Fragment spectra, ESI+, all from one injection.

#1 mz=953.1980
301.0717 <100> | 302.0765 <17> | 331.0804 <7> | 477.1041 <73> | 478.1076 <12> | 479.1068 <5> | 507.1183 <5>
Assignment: Tentative composition C44H41O24+. Retention 3.7 min.
Peak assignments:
- 301.0717 C16H13O6+
- 477.1041 C22H21O12+

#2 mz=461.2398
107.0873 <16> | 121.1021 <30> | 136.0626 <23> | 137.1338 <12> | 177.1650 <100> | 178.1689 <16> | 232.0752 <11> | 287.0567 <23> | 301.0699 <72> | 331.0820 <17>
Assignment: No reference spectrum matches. Formula: undetermined. Losses from the precursor: C12H20O10 to 137.1338. Fragments with one fitting formula: 137.1338 C10H17+, 121.1021 C9H13+. Retention 3.8 min.

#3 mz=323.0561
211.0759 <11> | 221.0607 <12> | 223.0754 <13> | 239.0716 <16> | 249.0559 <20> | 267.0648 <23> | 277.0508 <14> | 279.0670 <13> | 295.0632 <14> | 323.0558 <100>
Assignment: Ion C18H11O6+, likely [M+H]+ of C18H10O6; structure open. Retention 3.8 min.
Peak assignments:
- 221.0607 C15H9O2+
- 239.0716 C15H11O3+ loss of C3O3
- 249.0559 C16H9O3+ loss of C2H2O3
- 277.0508 C17H9O4+ loss of CH2O2
- 279.0670 C17H11O4+ loss of CO2
- 295.0632 C17H11O5+ loss of CO
- 323.0558 C18H11O6+ (precursor)

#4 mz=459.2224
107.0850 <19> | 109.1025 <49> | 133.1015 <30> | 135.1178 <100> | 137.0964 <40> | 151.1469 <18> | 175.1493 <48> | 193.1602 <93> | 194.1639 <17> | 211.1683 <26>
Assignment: Tentatively CC1=CC(=O)CC(C)(C)C1CCC(C)OC1OC(COC(=O)CC(=O)O)C(O)C(O)C1O or a related isomer (C22H34O10, [M+H]+). Likely class: Fatty Acyls. Retention 3.9 min.
Peak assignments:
- 109.1025 C8H13+
- 133.1015 C10H13+
- 135.1178 C10H15+
- 137.0964 C9H13O+
- 175.1493 C13H19+
- 193.1602 C13H21O+
Ranked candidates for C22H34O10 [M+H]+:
- CC1=CC(=O)CC(C)(C)C1CCC(C)OC1OC(COC(=O)CC(=O)O)C(O)C(O)C1O 65%
- not listed 35%

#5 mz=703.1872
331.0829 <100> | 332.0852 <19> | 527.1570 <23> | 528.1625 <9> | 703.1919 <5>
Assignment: Tentative composition C33H35O17+. Likely class: Flavonoids. Retention 3.9 min.
Peak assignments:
- 331.0829 C17H15O7+
- 527.1570 C27H27O11+
- 703.1919 C33H35O17+ (precursor)

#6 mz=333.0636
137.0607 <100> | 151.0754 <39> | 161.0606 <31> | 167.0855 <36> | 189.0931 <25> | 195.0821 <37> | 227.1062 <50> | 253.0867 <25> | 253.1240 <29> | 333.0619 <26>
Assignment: The ion is C12H14N4NaO4S+. This ion alone may not settle the call. Retention 3.9 min.

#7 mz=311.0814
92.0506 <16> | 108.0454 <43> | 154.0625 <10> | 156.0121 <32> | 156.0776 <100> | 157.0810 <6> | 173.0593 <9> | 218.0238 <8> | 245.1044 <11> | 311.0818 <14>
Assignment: Likely Sulfadimethoxine, COc1cc(NS(=O)(=O)c2ccc(N)cc2)nc(OC)n1 (C12H14N4O4S, [M+H]+). Likely class: Benzene and substituted derivatives. Retention 3.9 min.
Peak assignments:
- 92.0506 C6H6N+
- 108.0454 C6H6NO+
- 154.0625 C6H8N3O2+
- 156.0121 C6H6NO2S+
- 156.0776 C6H10N3O2+
- 218.0238 C6H8N3O4S+ loss of C6H7N
- 245.1044 C12H13N4O2+ loss of H2O2S
- 311.0818 C12H15N4O4S+ (precursor)
Ranked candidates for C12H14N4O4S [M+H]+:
- Sulfadimethoxine, COc1cc(NS(=O)(=O)c2ccc(N)cc2)nc(OC)n1 79%
- sulphamoprine, COc1cc(OC)nc(NS(=O)(=O)c2ccc(N)cc2)n1 9%
- Sulfadoxine, COc1ncnc(NS(=O)(=O)c2ccc(N)cc2)c1OC 5%
- not listed 7%

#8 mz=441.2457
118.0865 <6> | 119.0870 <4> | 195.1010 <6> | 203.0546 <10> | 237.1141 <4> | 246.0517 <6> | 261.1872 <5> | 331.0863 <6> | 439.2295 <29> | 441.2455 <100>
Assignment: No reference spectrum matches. Formula: undetermined. Fragments with one fitting formula: 119.0870 C9H11+, 118.0865 C5H12NO2+. Retention 4.0 min.

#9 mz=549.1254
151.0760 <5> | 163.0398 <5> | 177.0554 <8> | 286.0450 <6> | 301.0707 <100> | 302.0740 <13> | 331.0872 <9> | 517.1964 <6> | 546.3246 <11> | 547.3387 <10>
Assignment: The ion is C25H25O14+. Retention 4.0 min.

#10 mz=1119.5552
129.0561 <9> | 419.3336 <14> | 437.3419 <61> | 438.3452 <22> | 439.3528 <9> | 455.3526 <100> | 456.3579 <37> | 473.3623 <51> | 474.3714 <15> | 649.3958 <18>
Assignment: Ion C54H87O24+, likely [M+H]+ of C54H86O24; structure open. Likely class: Prenol lipids. Retention 4.1 min.
Peak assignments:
- 129.0561 C6H9O3+
- 419.3336 C30H43O+
- 437.3419 C30H45O2+
- 455.3526 C30H47O3+
- 474.3714 C30H50O4+•
- 649.3958 C36H57O10+
Ranked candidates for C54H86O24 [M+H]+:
- CC1OC(OC2C(OC3C(OC4CCC5(C)C(CCC6(C)C5CC=C5C7CC(C)(COC8OC(CO)C(O)C(O)C8O)CC(=O)C7(C)CCC56C)C4(C)CO)OC(C(=O)O)C(O)C3O)OC(CO)C(O)C2O)C(O)C(O)C1O 18%
- not listed 82%

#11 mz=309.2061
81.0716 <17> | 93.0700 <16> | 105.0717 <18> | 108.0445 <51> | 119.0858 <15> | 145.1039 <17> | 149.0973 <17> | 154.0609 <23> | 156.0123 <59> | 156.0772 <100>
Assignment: Tentative composition C18H29O4+. A better scan would help confirm this. Retention 4.1 min.

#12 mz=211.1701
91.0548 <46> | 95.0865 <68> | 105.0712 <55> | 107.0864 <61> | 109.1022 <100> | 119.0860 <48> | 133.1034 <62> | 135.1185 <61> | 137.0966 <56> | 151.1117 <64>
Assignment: Ion C13H23O2+, likely [M+H]+ of C13H22O2; structure open. Retention 4.1 min.
Peak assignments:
- 91.0548 C7H7+
- 95.0865 C7H11+
- 105.0712 C8H9+
- 107.0864 C8H11+
- 109.1022 C8H13+
- 135.1185 C10H15+ loss of C3H8O2
- 137.0966 C9H13O+ loss of C4H10O
- 151.1117 C10H15O+ loss of C3H8O

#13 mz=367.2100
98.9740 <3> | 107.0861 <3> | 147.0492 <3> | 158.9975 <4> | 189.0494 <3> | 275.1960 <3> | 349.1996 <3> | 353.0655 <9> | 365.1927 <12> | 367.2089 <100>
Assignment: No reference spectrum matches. Formula: undetermined. Losses from the precursor: H2O to 349.1996. Fragments with one fitting formula: 107.0861 C8H11+. Retention 4.1 min.

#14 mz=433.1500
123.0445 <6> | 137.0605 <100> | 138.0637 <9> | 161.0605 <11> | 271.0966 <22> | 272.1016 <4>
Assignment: [M+H]+ of C22H24O9; probably Medicocarpin, COc1ccc2c(c1)OC1c3ccc(OC4OC(CO)C(O)C(O)C4O)cc3OCC21 or a near isomer. Likely class: Isoflavonoids. Retention 4.2 min.
Peak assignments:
- 123.0445 C7H7O2+
- 137.0605 C8H9O2+
- 161.0605 C10H9O2+
- 271.0966 C16H15O4+
Ranked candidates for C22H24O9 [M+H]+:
- Medicocarpin, COc1ccc2c(c1)OC1c3ccc(OC4OC(CO)C(O)C(O)C4O)cc3OCC21 74%
- not listed 26%

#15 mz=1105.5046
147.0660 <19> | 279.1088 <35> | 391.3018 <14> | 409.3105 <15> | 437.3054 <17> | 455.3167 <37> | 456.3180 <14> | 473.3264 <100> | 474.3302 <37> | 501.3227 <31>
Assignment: Tentatively CC1OC(OC2C(OC(=O)C34CCC(C)(C)CC3C3=CCC5C6(C)CC(O)C(OC7OC(C(=O)O)C(O)C(O)C7O)C(C)(C(=O)O)C6CCC5(C)C3(C)CC4O)OCC(O)C2O)C(O)C(O)C1OC1OCC(O)C(O)C1O or a related isomer (C52H80O25, [M+H]+). Likely class: Prenol lipids. Retention 4.3 min.
Peak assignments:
- 147.0660 C6H11O4+
- 279.1088 C11H19O8+
- 391.3018 C28H39O+
- 409.3105 C28H41O2+
- 437.3054 C29H41O3+
- 455.3167 C29H43O4+
- 473.3264 C29H45O5+
- 501.3227 C30H45O6+
Ranked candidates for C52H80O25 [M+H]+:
- CC1OC(OC2C(OC(=O)C34CCC(C)(C)CC3C3=CCC5C6(C)CC(O)C(OC7OC(C(=O)O)C(O)C(O)C7O)C(C)(C(=O)O)C6CCC5(C)C3(C)CC4O)OCC(O)C2O)C(O)C(O)C1OC1OCC(O)C(O)C1O 26%
- CC1OC(OC2COC(OC3C(OC(=O)C45CCC(C)(C)CC4C4=CCC6C7(C)CC(O)C(OC8OC(C(=O)O)C(O)C(O)C8O)C(C)(C(=O)O)C7CCC6(C)C4(C)CC5O)OCC(O)C3O)C(O)C2O)C(O)C(O)C1O 6%
- not listed 68%

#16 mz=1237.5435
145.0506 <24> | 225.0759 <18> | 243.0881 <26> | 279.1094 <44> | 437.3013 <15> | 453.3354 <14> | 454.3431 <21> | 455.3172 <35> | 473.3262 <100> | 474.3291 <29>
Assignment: The ion is C57H89O29+. Likely class: Prenol lipids. Retention 4.3 min.
Peak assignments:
- 145.0506 C6H9O4+
- 225.0759 C11H13O5+
- 243.0881 C11H15O6+
- 279.1094 C11H19O8+
- 455.3172 C29H43O4+

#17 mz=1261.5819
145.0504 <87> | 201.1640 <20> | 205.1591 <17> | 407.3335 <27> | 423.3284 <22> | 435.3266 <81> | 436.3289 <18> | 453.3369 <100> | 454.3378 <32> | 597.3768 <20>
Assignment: Tentatively Ladyginoside D, CC1(C)CCC2(C(=O)OC3OC(COC4OC(CO)C(OC5OC(CO)C(O)C(O)C5O)C(O)C4O)C(O)C(O)C3O)CCC3(C)C(=CCC4C5(C)CCC(OC6OC(C(=O)O)C(OC7OC(CO)C(O)C(O)C7O)C(O)C6O)C(C)(CO)C5CCC43C)C2C1 or a related isomer (C60H96O30, [M+H-2H2O]+). Retention 4.3 min.
Peak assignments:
- 145.0504 C6H9O4+
- 201.1640 C15H21+
- 205.1591 C14H21O+
- 407.3335 C29H43O+
- 423.3284 C29H43O2+
- 435.3266 C30H43O2+
- 453.3369 C30H45O3+

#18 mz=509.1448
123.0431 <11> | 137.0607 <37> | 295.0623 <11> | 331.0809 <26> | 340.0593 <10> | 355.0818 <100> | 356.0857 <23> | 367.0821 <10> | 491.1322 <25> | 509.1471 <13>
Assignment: Tentative composition C27H25O10+. Retention 4.4 min.
Peak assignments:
- 137.0607 C8H9O2+
- 295.0623 C17H11O5+
- 340.0593 C18H12O7+•
- 355.0818 C19H15O7+
- 367.0821 C20H15O7+
- 509.1471 C27H25O10+ (precursor)
Ranked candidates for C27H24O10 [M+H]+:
- CCOc1cc(O)c2c(=O)c(O)c(-c3ccc4c(c3)OC(c3ccc(O)c(OC)c3)C(CO)O4)oc2c1 9%
- COc1cc(C2c3c(cc(OC)c(O)c3OC)-c3oc4cc(O)cc(O)c4c(=O)c3C2CO)ccc1O 6%
- CCOc1cc(O)cc2oc(-c3ccc4c(c3)OC(c3ccc(O)c(OC)c3)C(CO)O4)c(O)c(=O)c12 5%
- not listed 80%

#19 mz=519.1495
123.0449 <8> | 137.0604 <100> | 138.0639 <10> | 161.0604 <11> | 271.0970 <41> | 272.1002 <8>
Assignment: [M+H]+ of C25H26O12; probably 6'-Malonyl-3-Glu Medicarpin (NMR), COc1ccc2c(c1)OC1c3ccc(OC4OC(COC(=O)CC(=O)O)C(O)C(O)C4O)cc3OCC21 or a near isomer. Likely class: Isoflavonoids. Retention 4.4 min.
Peak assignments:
- 123.0449 C7H7O2+
- 137.0604 C8H9O2+
- 161.0604 C10H9O2+
- 271.0970 C16H15O4+
Ranked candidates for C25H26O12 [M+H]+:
- 6'-Malonyl-3-Glu Medicarpin (NMR), COc1ccc2c(c1)OC1c3ccc(OC4OC(COC(=O)CC(=O)O)C(O)C(O)C4O)cc3OCC21 90%
- not listed 10%

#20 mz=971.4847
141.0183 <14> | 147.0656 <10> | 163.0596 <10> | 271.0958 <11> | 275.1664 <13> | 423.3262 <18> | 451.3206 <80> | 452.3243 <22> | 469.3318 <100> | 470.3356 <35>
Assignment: Ion C48H75O20+, likely [M+H]+ of C48H74O20; structure open. A better scan would help confirm this. Retention 4.4 min.
Peak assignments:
- 141.0183 C6H5O4+
- 147.0656 C6H11O4+
- 275.1664 C17H23O3+
- 423.3262 C29H43O2+
- 469.3318 C30H45O4+
Ranked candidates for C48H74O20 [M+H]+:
- CC1OC(OC2C(O)C(C(=O)O)OC(OC3CCC4(C)C(CCC5(C)C4CC=C4C6CC(C)(C)CCC6(C(=O)O)C(O)CC45C)C3(C)C=O)C2OC2OC(CO)C(O)C(O)C2O)C(O)C(O)C1O 17%
- CC1OC(OC2C(OC3C(OC4CCC5(C)C(CCC6(C)C5CC=C5C7CC(C)(CO)C(O)CC78CC(OC8=O)C56C)C4(C)C)OC(C(=O)O)C(O)C3O)OC(CO)C(O)C2O)C(O)C(O)C1O 8%
- not listed 75%

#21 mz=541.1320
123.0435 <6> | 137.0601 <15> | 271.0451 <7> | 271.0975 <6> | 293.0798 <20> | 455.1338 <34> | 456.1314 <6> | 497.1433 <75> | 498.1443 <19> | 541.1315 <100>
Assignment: Tentatively 6'-Malonyl-3-Glu Medicarpin (NMR), COc1ccc2c(c1)OC1c3ccc(OC4OC(COC(=O)CC(=O)O)C(O)C(O)C4O)cc3OCC21 or a related isomer (C25H26O12, [M+Na]+). Likely class: Isoflavonoids. Retention 4.4 min.
Peak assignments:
- 137.0601 C8H9O2+
- 271.0975 C16H15O4+
- 293.0798 C16H14NaO4+
- 455.1338 C22H24NaO9+ loss of C3H2O3
- 497.1433 C24H26NaO10+ loss of CO2
- 541.1315 C25H26NaO12+ (precursor)
Ranked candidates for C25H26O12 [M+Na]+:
- 6'-Malonyl-3-Glu Medicarpin (NMR), COc1ccc2c(c1)OC1c3ccc(OC4OC(COC(=O)CC(=O)O)C(O)C(O)C4O)cc3OCC21 59%
- COc1ccc2c(c1)OCC1c3ccc(OC4OC(COC(=O)CC(=O)O)C(O)C(O)C4O)cc3OC21 (in silico) 4%
- not listed 37%

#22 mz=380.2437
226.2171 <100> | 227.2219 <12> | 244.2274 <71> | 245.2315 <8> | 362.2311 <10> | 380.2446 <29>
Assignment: Ion C21H34NO5+, likely [M+H]+ of C21H33NO5; structure open. Retention 4.5 min.
Peak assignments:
- 226.2171 C14H28NO+
- 244.2274 C14H30NO2+
- 380.2446 C21H34NO5+ (precursor)

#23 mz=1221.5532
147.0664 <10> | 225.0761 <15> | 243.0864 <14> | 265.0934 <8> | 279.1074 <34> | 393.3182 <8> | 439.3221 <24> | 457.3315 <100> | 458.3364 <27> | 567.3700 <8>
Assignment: Tentatively CC1OC(OC2C(OC(=O)C34CCC(C)(C)CC3C3=CCC5C6(C)CC(O)C(OC7OC(C(=O)O)C(O)C(O)C7O)C(C)(C(=O)O)C6CCC5(C)C3(C)CC4)OCC(O)C2O)C(O)C(OC2OCC(O)(CO)C2O)C1OC1OCC(O)C(O)C1O or a related isomer (C57H88O28, [M+H]+). Likely class: Prenol lipids. Retention 4.5 min.
Peak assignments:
- 147.0664 C6H11O4+
- 225.0761 C11H13O5+
- 243.0864 C11H15O6+
- 265.0934 C10H17O8+
- 393.3182 C28H41O+
- 439.3221 C29H43O3+
- 457.3315 C29H45O4+

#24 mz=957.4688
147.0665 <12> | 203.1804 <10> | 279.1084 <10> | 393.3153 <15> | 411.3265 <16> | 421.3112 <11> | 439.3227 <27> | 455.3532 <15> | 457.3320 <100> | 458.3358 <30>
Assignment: Tentatively CC1OC(OC2C(OC(=O)C34CCC(C)(C)CC3C3=CCC5C6(C)CC(O)C(OC7OC(C(=O)O)C(O)C(O)C7O)C(C)(C(=O)O)C6CCC5(C)C3(C)CC4)OCC(O)C2O)C(O)C(O)C1O or a related isomer (C47H72O20, [M+H]+). Likely class: Prenol lipids. Retention 4.6 min.
Peak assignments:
- 147.0665 C6H11O4+
- 203.1804 C15H23+
- 279.1084 C11H19O8+
- 411.3265 C28H43O2+
- 421.3112 C29H41O2+
- 439.3227 C29H43O3+
- 455.3532 C30H47O3+
- 457.3320 C29H45O4+
Ranked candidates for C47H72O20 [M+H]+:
- CC1OC(OC2C(OC(=O)C34CCC(C)(C)CC3C3=CCC5C6(C)CC(O)C(OC7OC(C(=O)O)C(O)C(O)C7O)C(C)(C(=O)O)C6CCC5(C)C3(C)CC4)OCC(O)C2O)C(O)C(O)C1O 41%
- Celosin H, CC1(C)CCC2(C(=O)OC3OC(CO)C(O)C(O)C3O)CCC3(C)C(=CCC4C5(C)CC(O)C(OC6OC(C(=O)O)C(O)C(OC7OCC(O)C(O)C7O)C6O)C(C)(C=O)C5CCC43C)C2C1 3%
- CC1OC(OC(=O)C23CCC(C)(C)CC2C2=CCC4C5(C)CC(O)C(OC6OC(C(=O)O)C(O)C(O)C6O)C(C)(C(=O)O)C5CCC4(C)C2(C)CC3)C(OC2OCC(O)C(O)C2O)C(O)C1O (in silico) 3%
- not listed 53%

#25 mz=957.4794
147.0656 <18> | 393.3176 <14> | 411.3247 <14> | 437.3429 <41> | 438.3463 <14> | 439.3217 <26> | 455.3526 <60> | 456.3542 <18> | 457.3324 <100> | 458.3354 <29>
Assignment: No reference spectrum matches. Formula: undetermined. Retention 4.6 min.

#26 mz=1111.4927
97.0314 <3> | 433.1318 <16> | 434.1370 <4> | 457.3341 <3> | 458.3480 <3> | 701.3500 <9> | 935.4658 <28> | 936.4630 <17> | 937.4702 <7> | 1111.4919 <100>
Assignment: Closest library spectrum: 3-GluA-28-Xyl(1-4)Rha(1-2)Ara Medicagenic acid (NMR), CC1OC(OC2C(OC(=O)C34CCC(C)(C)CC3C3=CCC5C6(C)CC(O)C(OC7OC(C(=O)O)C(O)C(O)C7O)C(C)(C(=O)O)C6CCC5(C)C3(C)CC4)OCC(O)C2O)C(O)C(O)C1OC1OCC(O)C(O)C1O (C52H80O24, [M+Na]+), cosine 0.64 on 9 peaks; too weak to name it. Formula: undetermined. Losses from the precursor: C6H8O6 to 935.4658. Retention 4.6 min.

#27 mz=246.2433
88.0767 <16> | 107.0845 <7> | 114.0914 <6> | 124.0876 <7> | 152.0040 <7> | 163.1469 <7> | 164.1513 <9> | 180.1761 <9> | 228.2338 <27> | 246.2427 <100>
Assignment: The ion is C14H32NO2+. Retention 4.6 min.

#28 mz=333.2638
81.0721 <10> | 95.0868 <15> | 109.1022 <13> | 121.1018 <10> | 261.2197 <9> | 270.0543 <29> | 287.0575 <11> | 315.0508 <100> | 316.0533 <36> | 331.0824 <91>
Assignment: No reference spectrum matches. Formula: undetermined. Fragments with one fitting formula: 121.1018 C9H13+, 109.1022 C8H13+, 95.0868 C7H11+. Retention 4.7 min.

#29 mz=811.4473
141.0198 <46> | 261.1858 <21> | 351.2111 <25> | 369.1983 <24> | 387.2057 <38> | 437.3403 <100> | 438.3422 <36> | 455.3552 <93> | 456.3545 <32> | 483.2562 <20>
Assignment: Tentative composition C42H67O15+. A better scan would help confirm this. Retention 4.7 min.

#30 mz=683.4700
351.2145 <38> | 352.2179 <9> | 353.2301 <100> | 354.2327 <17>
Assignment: Tentative composition C36H68NaO10+. Retention 4.7 min.

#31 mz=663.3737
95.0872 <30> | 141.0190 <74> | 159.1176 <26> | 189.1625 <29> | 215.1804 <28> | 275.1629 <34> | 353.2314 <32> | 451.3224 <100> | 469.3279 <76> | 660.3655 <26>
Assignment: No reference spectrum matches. Formula: undetermined. Fragments with one fitting formula: 159.1176 C12H15+. Retention 4.8 min.

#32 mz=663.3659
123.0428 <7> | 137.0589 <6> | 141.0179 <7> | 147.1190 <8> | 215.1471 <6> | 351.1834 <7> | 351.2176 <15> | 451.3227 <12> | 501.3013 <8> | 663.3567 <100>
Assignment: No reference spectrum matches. Formula: undetermined. Retention 4.8 min.

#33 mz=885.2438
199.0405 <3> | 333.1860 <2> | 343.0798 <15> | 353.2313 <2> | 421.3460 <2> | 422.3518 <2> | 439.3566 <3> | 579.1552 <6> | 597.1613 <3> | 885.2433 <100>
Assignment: [M+Na]+ of C40H46O21; probably COc1cc(C=CC(=O)OCC2OC(COC(C)=O)(OC3OC(COC(C)=O)C(OC(C)=O)C(O)C3OC(C)=O)C(OC(=O)C=Cc3ccc(O)c(OC)c3)C2O)ccc1O or a near isomer. Likely class: Carboxylic acids and derivatives. A better scan would help confirm this. Retention 5.1 min.
Peak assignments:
- 199.0405 C12H7O3+
- 343.0798 C16H16NaO7+
- 353.2313 C18H34NaO5+
- 885.2433 C40H46NaO21+ (precursor)
Ranked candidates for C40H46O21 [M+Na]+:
- COc1cc(C=CC(=O)OCC2OC(COC(C)=O)(OC3OC(COC(C)=O)C(OC(C)=O)C(O)C3OC(C)=O)C(OC(=O)C=Cc3ccc(O)c(OC)c3)C2O)ccc1O 14%
- COc1cc(C=CC(=O)OCC2OC(COC(C)=O)(OC3OC(COC(C)=O)C(O)C(OC(C)=O)C3OC(C)=O)C(OC(=O)C=Cc3ccc(O)c(OC)c3)C2O)ccc1O 8%
- COc1cc(C=CC(=O)OCC2OC(COC(C)=O)(OC3OC(COC(C)=O)C(OC(C)=O)C(OC(C)=O)C3O)C(OC(=O)C=Cc3ccc(O)c(OC)c3)C2O)ccc1O 5%
- COc1cc(C=CC(=O)OCC2OC(CO)(OC3OC(COC(C)=O)C(OC(C)=O)C(O)C3OC(C)=O)C(OC(=O)C=Cc3ccc(OC(C)=O)c(OC)c3)C2O)ccc1O (in silico) 3%
- not listed 70%

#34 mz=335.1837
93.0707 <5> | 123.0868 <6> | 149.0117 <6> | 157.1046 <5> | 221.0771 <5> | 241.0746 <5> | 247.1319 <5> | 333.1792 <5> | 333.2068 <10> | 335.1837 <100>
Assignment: Tentative composition C17H28NaO5+. A better scan would help confirm this. Retention 5.2 min.

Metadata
Source: Ceratotherium simum simum
Instrument: maXis
Study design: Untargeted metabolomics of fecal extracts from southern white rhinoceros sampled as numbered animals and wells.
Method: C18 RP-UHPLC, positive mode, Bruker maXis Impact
Extract: methanol
Material: feces
Study: SD Zoo - TheWilds - Maxis
Tags: Rhino, fecal
